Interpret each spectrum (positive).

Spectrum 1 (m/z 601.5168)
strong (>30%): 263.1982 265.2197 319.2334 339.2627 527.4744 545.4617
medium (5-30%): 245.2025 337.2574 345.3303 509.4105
Ion formula probably C39H69O4+. A better scan would help confirm this. Much of the strong signal is not assigned to this ion. Eluted at 27.8 min.

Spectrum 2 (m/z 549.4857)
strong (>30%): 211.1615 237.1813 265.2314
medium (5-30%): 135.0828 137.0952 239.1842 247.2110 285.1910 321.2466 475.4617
Composition C35H65O4+; not identified further. A better scan would help confirm this. Eluted at 27.6 min.

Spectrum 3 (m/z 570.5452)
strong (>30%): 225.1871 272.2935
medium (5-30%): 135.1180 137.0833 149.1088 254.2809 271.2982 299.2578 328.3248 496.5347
Ion formula probably C35H72NO4+. Eluted at 27.6 min.
Peak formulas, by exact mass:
  299.2578 C18H35O3+
  272.2935 C17H38NO+
  271.2982 C18H39O+

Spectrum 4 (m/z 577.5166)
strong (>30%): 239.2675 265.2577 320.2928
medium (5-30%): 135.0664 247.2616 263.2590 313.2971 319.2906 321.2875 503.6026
Ion formula probably C37H69O4+. A better scan would help confirm this. Eluted at 27.8 min.

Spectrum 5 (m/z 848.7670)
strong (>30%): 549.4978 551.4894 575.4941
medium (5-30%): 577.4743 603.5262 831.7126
Ion formula probably C53H102NO6+. A better scan would help confirm this. Eluted at 27.7 min.

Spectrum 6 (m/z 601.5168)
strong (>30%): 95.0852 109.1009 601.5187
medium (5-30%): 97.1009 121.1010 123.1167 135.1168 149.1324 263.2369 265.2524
Ion formula probably C39H69O4+. Eluted at 27.8 min.
Peak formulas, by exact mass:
  601.5187 C39H69O4+ precursor
  265.2524 C18H33O+
  263.2369 C18H31O+
  149.1324 C11H17+
  135.1168 C10H15+
  123.1167 C9H15+
  121.1010 C9H13+
  109.1009 C8H13+
  97.1009 C7H13+
  95.0852 C7H11+

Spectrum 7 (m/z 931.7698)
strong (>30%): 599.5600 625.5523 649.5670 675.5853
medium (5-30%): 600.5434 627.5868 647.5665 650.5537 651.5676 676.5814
Composition C59H104NaO6+; not identified further. A better scan would help confirm this. Eluted at 27.9 min.

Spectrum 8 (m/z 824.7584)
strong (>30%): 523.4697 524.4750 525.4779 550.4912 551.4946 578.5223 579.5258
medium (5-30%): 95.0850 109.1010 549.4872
Ion formula probably C51H100NO6+. What was isolated is the M+2 isotope of that ion. Eluted at 27.6 min.

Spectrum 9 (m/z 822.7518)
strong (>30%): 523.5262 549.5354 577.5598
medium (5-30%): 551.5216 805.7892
Ion formula probably C51H100NO6+. A better scan would help confirm this. Eluted at 27.6 min.

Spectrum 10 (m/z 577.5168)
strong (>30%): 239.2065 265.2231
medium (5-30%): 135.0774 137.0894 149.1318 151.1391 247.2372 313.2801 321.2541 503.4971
Ion formula probably C37H69O4+. Much of the strong signal is not assigned to this ion. Eluted at 28.0 min.

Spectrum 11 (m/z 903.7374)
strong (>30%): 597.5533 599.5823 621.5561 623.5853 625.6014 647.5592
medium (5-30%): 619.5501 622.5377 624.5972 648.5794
Composition C57H100NaO6+; not identified further. A better scan would help confirm this. Eluted at 27.4 min.

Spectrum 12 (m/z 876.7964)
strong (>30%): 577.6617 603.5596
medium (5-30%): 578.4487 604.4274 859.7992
Ion formula probably C55H106NO6+. Eluted at 28.0 min.
Peak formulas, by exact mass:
  859.7992 C55H105NO5+•
  603.5596 C39H73NO3+•
  577.6617 C41H85+

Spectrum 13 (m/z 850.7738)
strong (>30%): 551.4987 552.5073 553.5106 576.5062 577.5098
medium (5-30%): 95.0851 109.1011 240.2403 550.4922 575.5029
Composition C53H102NO6+; not identified further. What was isolated is the M+2 isotope of that ion. Eluted at 27.7 min.

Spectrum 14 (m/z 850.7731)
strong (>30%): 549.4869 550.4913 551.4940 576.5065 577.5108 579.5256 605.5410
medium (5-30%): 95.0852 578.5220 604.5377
Composition C53H102NO6+; not identified further. What was isolated is the M+2 isotope of that ion. Eluted at 27.6 min.

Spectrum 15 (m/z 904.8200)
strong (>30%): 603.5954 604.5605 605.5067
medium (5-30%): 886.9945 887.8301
Ion formula probably C57H108NO6+. What was isolated is the M+2 isotope of that ion. Eluted at 28.0 min.

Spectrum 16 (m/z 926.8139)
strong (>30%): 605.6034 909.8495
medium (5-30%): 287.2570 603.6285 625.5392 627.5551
C59H108NO6+; most likely C59H104O6 as [M+NH4]+. No structure assigned. Class: Glycerolipids. A better scan would help confirm this. Eluted at 28.0 min.
Peak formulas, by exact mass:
  627.5551 C38H75O6+
  625.5392 C38H73O6+
  605.6034 C44H77+
  287.2570 C17H35O3+

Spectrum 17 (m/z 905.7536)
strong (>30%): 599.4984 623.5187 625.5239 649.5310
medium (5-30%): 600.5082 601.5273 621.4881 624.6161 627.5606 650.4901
Composition C57H102NaO6+; not identified further. A better scan would help confirm this. Eluted at 27.9 min.
Peak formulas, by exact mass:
  650.4901 C40H67NaO5+•
  623.5187 C36H72NaO6+
  599.4984 C37H68NaO4+

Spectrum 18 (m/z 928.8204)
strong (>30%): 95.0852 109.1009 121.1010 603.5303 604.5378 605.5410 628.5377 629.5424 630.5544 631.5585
Composition C59H108NO6+; not identified further. What was isolated is the M+2 isotope of that ion. Eluted at 27.8 min.

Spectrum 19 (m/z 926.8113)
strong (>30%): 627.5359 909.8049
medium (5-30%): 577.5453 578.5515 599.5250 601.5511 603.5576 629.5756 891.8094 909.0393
Ion formula probably C59H108NO6+. Eluted at 27.7 min.
Peak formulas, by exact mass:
  629.5756 C41H75NO3+•
  627.5359 C41H71O4+
  599.5250 C36H71O6+
  578.5515 C37H72NO3+

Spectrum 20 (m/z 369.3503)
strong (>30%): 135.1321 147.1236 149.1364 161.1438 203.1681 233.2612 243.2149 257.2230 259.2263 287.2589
Ion formula probably C27H45+. A better scan would help confirm this. Much of the strong signal is not assigned to this ion. Eluted at 28.0 min.

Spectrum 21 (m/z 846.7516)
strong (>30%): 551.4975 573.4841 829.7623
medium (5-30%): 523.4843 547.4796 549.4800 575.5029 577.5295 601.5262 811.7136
Composition C53H100NO6+; not identified further. Eluted at 27.4 min.

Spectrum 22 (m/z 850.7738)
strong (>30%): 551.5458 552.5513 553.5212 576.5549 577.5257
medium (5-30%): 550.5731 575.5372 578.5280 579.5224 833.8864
Composition C53H102NO6+; not identified further. What was isolated is the M+2 isotope of that ion. Eluted at 27.7 min.

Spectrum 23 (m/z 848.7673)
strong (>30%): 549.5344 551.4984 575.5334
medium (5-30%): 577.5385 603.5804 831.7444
Composition C53H102NO6+; not identified further. A better scan would help confirm this. Eluted at 27.9 min.

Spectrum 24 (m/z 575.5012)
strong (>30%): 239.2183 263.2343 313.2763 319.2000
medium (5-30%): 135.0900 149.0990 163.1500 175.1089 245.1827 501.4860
Ion formula probably C37H67O4+. Much of the strong signal is not assigned to this ion. Eluted at 27.8 min.

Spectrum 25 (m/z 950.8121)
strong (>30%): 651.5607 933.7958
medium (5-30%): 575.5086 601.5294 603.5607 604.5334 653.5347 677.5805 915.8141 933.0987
Ion formula probably C61H108NO6+. A better scan would help confirm this. Eluted at 27.4 min.

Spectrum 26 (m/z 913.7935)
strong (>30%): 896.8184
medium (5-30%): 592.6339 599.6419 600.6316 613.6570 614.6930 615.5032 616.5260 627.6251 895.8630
Ion formula probably C57H105N2O6+. Another ion of the same compound would help confirm this. Eluted at 27.4 min.

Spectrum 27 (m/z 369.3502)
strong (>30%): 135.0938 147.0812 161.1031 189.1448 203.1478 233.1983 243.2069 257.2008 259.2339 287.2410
Composition C27H45+; not identified further. A better scan would help confirm this. Much of the strong signal is not assigned to this ion. Eluted at 27.8 min.

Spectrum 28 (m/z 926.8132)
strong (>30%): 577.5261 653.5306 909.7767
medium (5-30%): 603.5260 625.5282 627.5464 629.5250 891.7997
Composition C59H108NO6+; not identified further. Eluted at 27.9 min.

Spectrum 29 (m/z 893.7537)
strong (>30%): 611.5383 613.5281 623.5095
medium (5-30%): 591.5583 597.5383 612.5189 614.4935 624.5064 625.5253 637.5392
Composition C56H102NaO6+; not identified further. A better scan would help confirm this. Eluted at 27.9 min.

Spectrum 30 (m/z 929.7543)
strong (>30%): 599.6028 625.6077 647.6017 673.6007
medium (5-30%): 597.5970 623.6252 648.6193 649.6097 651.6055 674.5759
Composition C59H102NaO6+; not identified further. A better scan would help confirm this. Eluted at 27.5 min.

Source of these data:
Source: Homo sapiens
Instrument: LTQ Velos ETD
Study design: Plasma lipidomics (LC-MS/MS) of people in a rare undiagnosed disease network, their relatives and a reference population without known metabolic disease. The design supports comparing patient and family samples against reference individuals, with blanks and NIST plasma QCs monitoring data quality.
Material: blood plasma
Clinical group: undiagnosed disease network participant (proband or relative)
Method: LC-MS/MS lipidomics positive mode
Dataset: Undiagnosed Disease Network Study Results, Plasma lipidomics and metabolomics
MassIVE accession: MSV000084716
